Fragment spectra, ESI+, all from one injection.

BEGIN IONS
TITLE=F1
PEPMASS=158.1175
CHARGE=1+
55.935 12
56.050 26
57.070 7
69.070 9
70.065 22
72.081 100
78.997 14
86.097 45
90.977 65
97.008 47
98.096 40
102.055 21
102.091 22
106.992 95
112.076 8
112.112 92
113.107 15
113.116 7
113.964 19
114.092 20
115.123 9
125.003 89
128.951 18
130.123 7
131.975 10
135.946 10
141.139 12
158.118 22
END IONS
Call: Likely formula C8H15NO2 ([M+H]+, ion C8H16NO2+). (p = 0.82). Retention time: 4.4 min.
Assigned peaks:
  56.050: C3H6N+
  57.070: C4H9+
  69.070: C5H9+ (C3H7NO2 lost)
  70.065: C4H8N+ (C4H8O2 lost)
  72.081: C4H10N+ (C4H6O2 lost)
  86.097: C5H12N+ (C3H4O2 lost)
  98.096: C6H12N+ (C2H4O2 lost)
  102.055: C4H8NO2+ (C4H8 lost)
  102.091: C5H12NO+ (C3H4O lost)
  112.076: C6H10NO+ (C2H6O lost)
  112.112: C7H14N+ (CH2O2 lost)
  114.092: C6H12NO+ (C2H4O lost)
  130.123: C7H16NO+ (CO lost)
  158.118: C8H16NO2+ (precursor)

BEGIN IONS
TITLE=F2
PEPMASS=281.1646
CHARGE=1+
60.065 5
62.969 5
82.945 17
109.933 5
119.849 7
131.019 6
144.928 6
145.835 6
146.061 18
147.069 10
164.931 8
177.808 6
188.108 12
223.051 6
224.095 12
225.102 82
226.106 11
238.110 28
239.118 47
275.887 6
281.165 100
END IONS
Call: Best ion formula, uncertain: C18H21N2O+. (p = 0.73). Retention time: 4.4 min.
Assigned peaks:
  146.061: C9H8NO+
  147.069: C9H9NO+•
  188.108: C12H14NO+ (C6H7N lost)
  224.095: C14H12N2O+•
  225.102: C14H13N2O+ (C4H8 lost)
  238.110: C15H14N2O+•
  239.118: C15H15N2O+ (C3H6 lost)
  281.165: C18H21N2O+ (precursor)

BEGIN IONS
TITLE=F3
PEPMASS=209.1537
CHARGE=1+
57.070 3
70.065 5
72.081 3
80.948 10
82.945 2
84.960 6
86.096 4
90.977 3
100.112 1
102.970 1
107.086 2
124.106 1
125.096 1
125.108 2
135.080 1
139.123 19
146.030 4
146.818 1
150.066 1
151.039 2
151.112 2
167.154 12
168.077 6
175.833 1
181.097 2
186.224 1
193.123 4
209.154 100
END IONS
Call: Small ions: 167.154 C10H19N2+, 151.112 C10H15O+, 139.123 C8H15N2+, 135.080 C9H11O+, 125.096 C8H13O+, 107.086 C8H11+, 100.112 C6H14N+, 86.096 C5H12N+, 72.081 C4H10N+, 57.070 C4H9+. Retention time: 4.4 min.

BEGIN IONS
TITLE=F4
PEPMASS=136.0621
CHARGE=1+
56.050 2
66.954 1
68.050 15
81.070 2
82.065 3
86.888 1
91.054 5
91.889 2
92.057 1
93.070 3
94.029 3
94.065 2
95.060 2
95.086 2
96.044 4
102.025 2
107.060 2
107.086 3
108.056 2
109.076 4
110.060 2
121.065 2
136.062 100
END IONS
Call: Best ion formula, uncertain: C5H6N5+. This scan alone may not settle the call. Retention time: 4.5 min.

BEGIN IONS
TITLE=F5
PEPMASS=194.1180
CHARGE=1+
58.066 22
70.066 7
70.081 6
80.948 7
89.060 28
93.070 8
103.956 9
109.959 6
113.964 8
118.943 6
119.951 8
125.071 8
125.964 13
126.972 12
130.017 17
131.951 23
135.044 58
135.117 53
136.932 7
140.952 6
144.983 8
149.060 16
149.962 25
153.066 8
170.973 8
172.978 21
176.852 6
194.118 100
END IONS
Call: Composition C11H16NO2+; not identified further. This scan alone may not settle the call. Retention time: 4.6 min.

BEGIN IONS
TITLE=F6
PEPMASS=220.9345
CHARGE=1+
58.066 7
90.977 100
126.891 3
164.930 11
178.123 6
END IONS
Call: Likely inorganic or metal-containing ion. (p = 0.80). Retention time: 4.6 min.

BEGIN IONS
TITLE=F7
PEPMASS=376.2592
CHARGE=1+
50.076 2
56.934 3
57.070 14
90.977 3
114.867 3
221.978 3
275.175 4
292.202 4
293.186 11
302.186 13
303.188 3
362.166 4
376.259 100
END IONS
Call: Likely CC(C)(C)C(=O)Nc1cc(NC(=O)C(C)(C)C)cc(NC(=O)C(C)(C)C)c1 (C21H33N3O3, [M+H]+). (p = 0.72). Retention time: 4.6 min.
Structure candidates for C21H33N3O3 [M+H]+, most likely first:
  72% CC(C)(C)C(=O)Nc1cc(NC(=O)C(C)(C)C)cc(NC(=O)C(C)(C)C)c1
  28% something else
Assigned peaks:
  57.070: C4H9+
  275.175: C16H23N2O2+
  292.202: C16H26N3O2+ (C5H8O lost)
  293.186: C16H25N2O3+ (C5H9N lost)
  302.186: C17H24N3O2+ (C4H10O lost)
  376.259: C21H34N3O3+ (precursor)

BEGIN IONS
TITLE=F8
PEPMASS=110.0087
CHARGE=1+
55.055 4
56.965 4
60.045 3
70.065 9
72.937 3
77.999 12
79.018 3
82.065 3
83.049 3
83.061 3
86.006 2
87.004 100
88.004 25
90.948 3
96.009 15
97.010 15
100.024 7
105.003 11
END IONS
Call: Likely magnesium adduct ion: MgC3H4NO2+. (p = 0.94). Retention time: 4.7 min.

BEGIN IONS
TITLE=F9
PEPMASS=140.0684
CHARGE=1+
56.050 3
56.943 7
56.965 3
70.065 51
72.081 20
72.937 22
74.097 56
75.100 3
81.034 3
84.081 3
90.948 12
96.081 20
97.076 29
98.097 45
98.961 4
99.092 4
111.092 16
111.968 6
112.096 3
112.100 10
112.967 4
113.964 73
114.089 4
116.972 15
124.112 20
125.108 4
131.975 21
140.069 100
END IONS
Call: Small ions: 72.081 C4H10N+, 70.065 C4H8N+. Retention time: 4.7 min.

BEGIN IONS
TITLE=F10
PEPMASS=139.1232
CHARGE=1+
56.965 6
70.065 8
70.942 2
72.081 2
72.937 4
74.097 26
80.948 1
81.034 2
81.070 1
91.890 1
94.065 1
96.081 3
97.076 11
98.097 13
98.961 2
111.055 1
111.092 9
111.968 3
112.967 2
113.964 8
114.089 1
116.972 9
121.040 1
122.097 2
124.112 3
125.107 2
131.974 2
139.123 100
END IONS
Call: Best ion formula, uncertain: C8H15N2+. This scan alone may not settle the call. (p = 0.71). Retention time: 4.7 min.
Assigned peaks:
  70.065: C4H8N+ (C4H7N lost)
  72.081: C4H10N+ (C4H5N lost)
  74.097: C4H12N+ (C4H3N lost)
  81.070: C6H9+ (C2H6N2 lost)
  94.065: C6H8N+ (C2H7N lost)
  96.081: C6H10N+ (C2H5N lost)
  97.076: C5H9N2+ (C3H6 lost)
  98.097: C6H12N+ (C2H3N lost)
  111.092: C6H11N2+ (C2H4 lost)
  122.097: C8H12N+ (NH3 lost)
  125.107: C7H13N2+ (CH2 lost)
  139.123: C8H15N2+ (precursor)

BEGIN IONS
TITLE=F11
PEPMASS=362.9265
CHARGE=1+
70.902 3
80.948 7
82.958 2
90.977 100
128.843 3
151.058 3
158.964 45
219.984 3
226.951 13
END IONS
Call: Likely salt cluster ion: C5H5O10Na6+. (p = 0.94). Retention time: 4.7 min.

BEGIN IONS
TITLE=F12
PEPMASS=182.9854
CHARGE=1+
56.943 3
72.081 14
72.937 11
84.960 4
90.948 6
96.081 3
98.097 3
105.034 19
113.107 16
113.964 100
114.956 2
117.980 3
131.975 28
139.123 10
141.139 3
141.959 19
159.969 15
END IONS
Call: Likely inorganic or metal-containing ion. (p = 0.80). Retention time: 4.7 min.

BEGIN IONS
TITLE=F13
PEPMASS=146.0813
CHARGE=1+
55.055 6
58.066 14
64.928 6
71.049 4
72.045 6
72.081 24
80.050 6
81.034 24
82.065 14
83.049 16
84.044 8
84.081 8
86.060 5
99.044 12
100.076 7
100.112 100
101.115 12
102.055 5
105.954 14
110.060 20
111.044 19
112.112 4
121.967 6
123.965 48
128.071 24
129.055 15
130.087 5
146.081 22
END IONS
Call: Best ion formula, uncertain: C6H12NO3+. (p = 0.61). Retention time: 4.7 min.
Assigned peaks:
  55.055: C4H7+ (C2H5NO3 lost)
  58.066: C3H8N+ (C3H4O3 lost)
  71.049: C4H7O+ (C2H5NO2 lost)
  72.045: C3H6NO+ (C3H6O2 lost)
  72.081: C4H10N+ (C2H2O3 lost)
  80.050: C5H6N+ (CH6O3 lost)
  81.034: C5H5O+ (CH7NO2 lost)
  82.065: C5H8N+ (CH2O2 + H2O lost)
  83.049: C5H7O+ (CH5NO2 lost)
  84.044: C4H6NO+ (C2H6O2 lost)
  84.081: C5H10N+ (CH2O3 lost)
  86.060: C4H8NO+ (C2H4O2 lost)
  99.044: C5H7O2+ (CH5NO lost)
  100.076: C5H10NO+ (CH2O2 lost)
  102.055: C4H8NO2+ (C2H4O lost)
  110.060: C6H8NO+ (2 H2O lost)
  111.044: C6H7O2+ (H2O + NH3 lost)
  128.071: C6H10NO2+ (H2O lost)
  129.055: C6H9O3+ (NH3 lost)
  146.081: C6H12NO3+ (precursor)

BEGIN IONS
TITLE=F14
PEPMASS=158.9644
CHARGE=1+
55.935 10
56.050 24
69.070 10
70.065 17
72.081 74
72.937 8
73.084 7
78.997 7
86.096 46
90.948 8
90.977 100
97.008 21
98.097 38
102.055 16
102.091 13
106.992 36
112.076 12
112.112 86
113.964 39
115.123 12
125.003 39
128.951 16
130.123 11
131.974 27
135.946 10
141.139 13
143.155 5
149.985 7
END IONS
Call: Unknown. Retention time: 4.7 min.

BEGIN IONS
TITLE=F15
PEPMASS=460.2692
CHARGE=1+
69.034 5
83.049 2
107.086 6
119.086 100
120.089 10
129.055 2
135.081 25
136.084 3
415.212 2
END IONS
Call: Best ion formula, uncertain: C26H38NO6+. This scan alone may not settle the call. (p = 0.80). Retention time: 4.8 min.
Assigned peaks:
  69.034: C4H5O+
  107.086: C8H11+
  119.086: C9H11+
  135.081: C9H11O+

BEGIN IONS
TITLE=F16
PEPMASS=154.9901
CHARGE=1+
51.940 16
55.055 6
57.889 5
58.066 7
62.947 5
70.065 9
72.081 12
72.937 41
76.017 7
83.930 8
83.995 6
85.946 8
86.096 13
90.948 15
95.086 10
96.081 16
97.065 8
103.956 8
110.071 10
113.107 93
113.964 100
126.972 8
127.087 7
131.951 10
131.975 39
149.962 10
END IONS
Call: Likely inorganic or metal-containing ion. (p = 0.80). Retention time: 4.8 min.

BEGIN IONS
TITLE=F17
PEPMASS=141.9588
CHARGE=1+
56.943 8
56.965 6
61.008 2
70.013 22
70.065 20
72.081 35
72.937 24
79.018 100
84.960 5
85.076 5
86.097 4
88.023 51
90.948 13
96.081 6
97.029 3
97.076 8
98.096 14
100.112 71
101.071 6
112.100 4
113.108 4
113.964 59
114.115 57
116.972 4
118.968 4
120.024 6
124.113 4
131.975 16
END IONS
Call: Neutral losses: CO to 113.964. Retention time: 4.8 min.

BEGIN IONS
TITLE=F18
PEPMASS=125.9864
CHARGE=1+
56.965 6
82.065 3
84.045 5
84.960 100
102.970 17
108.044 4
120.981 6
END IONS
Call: Likely calcium adduct ion: CaC3H4NO2+. (p = 0.65). Retention time: 4.8 min.

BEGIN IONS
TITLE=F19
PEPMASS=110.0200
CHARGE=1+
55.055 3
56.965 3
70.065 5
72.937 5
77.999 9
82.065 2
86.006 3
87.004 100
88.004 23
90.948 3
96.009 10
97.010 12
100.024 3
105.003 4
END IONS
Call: Likely magnesium adduct ion: MgC2H4N3O+. (p = 0.91). Retention time: 4.8 min.

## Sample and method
Acquired on: Q Exactive
Run type: blank
Dataset: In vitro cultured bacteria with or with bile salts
